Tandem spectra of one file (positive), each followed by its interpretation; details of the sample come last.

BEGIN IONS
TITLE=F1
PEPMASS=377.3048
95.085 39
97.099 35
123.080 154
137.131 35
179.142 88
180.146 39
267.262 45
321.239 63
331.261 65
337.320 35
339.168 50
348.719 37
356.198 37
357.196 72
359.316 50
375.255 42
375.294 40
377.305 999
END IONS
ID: Best ion formula, uncertain: C24H41O3+. RT = 628 s

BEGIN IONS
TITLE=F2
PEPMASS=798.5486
326.307 58
440.324 61
441.332 85 C22H50O6P+
520.512 136
536.502 131 C34H66NO3+
537.511 75
538.517 999 C34H68NO3+
539.526 387
540.523 48
636.502 47 C34H70NO9+ (loss of C6H11O3P)
798.547 70 C40H81NO12P+ (precursor)
END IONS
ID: Probably PI-Cer 34:0;O3, C40H80NO12P, as [M+H]+. RT = 629 s

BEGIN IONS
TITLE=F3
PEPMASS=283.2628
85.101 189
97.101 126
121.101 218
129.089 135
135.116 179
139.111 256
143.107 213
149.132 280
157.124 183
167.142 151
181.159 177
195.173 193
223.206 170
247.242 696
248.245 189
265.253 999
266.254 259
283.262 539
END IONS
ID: C18H35O2+; most likely C18H34O2 as [M+H]+. No structure assigned. RT = 630 s

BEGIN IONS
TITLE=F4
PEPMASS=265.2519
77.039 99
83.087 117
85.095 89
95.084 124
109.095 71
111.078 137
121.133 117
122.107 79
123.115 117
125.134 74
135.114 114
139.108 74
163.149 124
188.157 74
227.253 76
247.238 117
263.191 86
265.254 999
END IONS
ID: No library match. No confident formula. RT = 631 s

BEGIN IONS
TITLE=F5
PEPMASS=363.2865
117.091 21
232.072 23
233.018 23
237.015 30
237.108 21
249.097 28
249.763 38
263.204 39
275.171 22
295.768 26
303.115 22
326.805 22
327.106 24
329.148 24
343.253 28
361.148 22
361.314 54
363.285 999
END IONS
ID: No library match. No confident formula. Low-mass fragments fit 117.091 C6H13O2+. RT = 632 s

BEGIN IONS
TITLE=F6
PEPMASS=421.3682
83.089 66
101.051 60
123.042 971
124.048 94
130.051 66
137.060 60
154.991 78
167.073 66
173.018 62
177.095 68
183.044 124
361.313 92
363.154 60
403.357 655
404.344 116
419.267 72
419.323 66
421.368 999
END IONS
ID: Best ion formula, uncertain: C27H49O3+. This scan alone may not settle the call. RT = 634 s

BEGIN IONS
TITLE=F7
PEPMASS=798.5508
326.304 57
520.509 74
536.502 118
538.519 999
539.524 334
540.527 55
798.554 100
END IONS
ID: The ion is C40H81NO12P+. RT = 634 s

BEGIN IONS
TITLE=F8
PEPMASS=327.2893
93.072 52
97.103 71
109.102 93
111.115 59
123.079 61 C8H11O+
123.115 184
137.095 56 C9H13O+ (loss of C11H26O2)
141.126 278 C9H17O+ (loss of C11H22O2)
161.135 60
245.223 57
253.252 172 C17H33O+ (loss of C3H6O2)
255.260 59
263.237 149 C18H31O+ (loss of C2H8O2)
281.243 153
282.248 90
299.258 999 C18H35O3+ (loss of C2H4)
300.260 299
327.289 403 C20H39O3+ (precursor)
END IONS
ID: Best ion formula, uncertain: C20H39O3+. This scan alone may not settle the call. RT = 636 s.
Candidates for C20H38O3 [M+H]+, with the chance of each: ethyl 3-oxooctadecanoate, CCCCCCCCCCCCCCCC(=O)CC(=O)OCC, p=4% | ethyl 10-oxooctadecanoate, CCCCCCCCC(=O)CCCCCCCCC(=O)OCC, p=3% | ethyl 8-(3-octyloxiran-2-yl)octanoate, CCCCCCCCC1OC1CCCCCCCC(=O)OCC, p=3% | not listed, p=90%

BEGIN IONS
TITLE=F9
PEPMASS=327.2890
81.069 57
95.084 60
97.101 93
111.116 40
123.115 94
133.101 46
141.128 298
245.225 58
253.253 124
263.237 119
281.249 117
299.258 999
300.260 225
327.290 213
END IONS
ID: C20H39O3+; most likely C20H38O3 as [M+H]+. No structure assigned. RT = 638 s

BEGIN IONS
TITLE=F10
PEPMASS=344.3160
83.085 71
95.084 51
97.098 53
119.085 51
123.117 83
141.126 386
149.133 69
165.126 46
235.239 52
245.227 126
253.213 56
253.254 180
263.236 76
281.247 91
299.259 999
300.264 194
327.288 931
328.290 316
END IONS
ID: The ion is C20H42NO3+. This scan alone may not settle the call. RT = 639 s

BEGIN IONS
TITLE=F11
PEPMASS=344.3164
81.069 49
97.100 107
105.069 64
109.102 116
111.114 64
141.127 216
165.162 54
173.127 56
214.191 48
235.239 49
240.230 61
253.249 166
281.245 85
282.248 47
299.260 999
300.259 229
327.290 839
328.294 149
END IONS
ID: The ion is C20H42NO3+. This scan alone may not settle the call. RT = 640 s

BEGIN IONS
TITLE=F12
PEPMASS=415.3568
125.134 47
151.075 999 C9H11O2+
152.077 127
165.088 103
173.096 83 C12H13O+
177.091 47 C11H13O2+
191.106 246 C12H15O2+
349.270 44
395.327 44
413.346 171
415.358 183 C28H47O2+ (precursor)
END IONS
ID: Best ion formula, uncertain: C28H47O2+. This scan alone may not settle the call. RT = 641 s.
Candidates for C28H46O2 [M+H]+, with the chance of each: CC(C)=CCCC(C)CCCC(C)CCCC1(C)CCc2cc(O)c(C)c(C)c2O1, p=23% | CC(C)=CCCC(C)CCCC(C)CCCC1(C)CCc2c(C)c(O)cc(C)c2O1, p=11% | not listed, p=66%

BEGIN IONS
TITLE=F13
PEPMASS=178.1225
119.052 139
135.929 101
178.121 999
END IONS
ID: The ion is C11H16NO+. This scan alone may not settle the call. RT = 642 s

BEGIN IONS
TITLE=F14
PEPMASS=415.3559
95.084 44
151.075 999 C9H11O2+
152.078 82
177.091 45 C11H13O2+
191.105 257 C12H15O2+
413.341 94
415.356 122 C28H47O2+ (precursor)
END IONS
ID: Best ion formula, uncertain: C28H47O2+. This scan alone may not settle the call. RT = 643 s.
Candidates for C28H46O2 [M+H]+, with the chance of each: CC(=CCCC(C)CCCC1(C)CCc2cc(O)c(C)c(C)c2O1)CCCC(C)C, p=10% | CC(C)=CCCC(C)CCCC(C)CCCC1(C)CCc2cc(O)c(C)c(C)c2O1, p=10% | CC(=CCCC1(C)CCc2cc(O)c(C)c(C)c2O1)CCCC(C)CCCC(C)C, p=8% | CC(C)=CCCC(C)CCCC(C)CCCC1(C)CCc2c(C)c(O)cc(C)c2O1, p=6% | CC(=CCCC1(C)CCc2c(C)c(O)cc(C)c2O1)CCCC(C)CCCC(C)C, p=5% | not listed, p=61%

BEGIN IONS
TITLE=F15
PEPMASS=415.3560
95.084 59 C7H11+
111.117 60 C8H15+
151.076 999 C9H11O2+
152.081 51
165.090 48 C10H13O2+
191.106 130 C12H15O2+
397.353 43
399.343 51
413.328 84
415.354 149 C28H47O2+ (precursor)
END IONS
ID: C28H47O2+; most likely C28H46O2 as [M+H]+. No structure assigned. RT = 644 s.
Candidates for C28H46O2 [M+H]+, with the chance of each: CC(=CCCC(C)CCCC1(C)CCc2cc(O)c(C)c(C)c2O1)CCCC(C)C, p=14% | CC(C)=CCCC(C)CCCC(C)CCCC1(C)CCc2cc(O)c(C)c(C)c2O1, p=13% | CC(=CCCC1(C)CCc2cc(O)c(C)c(C)c2O1)CCCC(C)CCCC(C)C, p=11% | CC(C)=CCCC(C)CCCC(C)CCCC1(C)CCc2c(C)c(O)cc(C)c2O1, p=9% | CC(=CCCC1(C)CCc2c(C)c(O)cc(C)c2O1)CCCC(C)CCCC(C)C, p=7% | not listed, p=46%

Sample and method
Species: Mus musculus
Mass spectrometer: maXis
Study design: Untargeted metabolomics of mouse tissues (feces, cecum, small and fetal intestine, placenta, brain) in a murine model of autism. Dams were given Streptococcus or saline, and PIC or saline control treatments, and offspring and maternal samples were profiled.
Project: CalTech murine model autism study
Keywords: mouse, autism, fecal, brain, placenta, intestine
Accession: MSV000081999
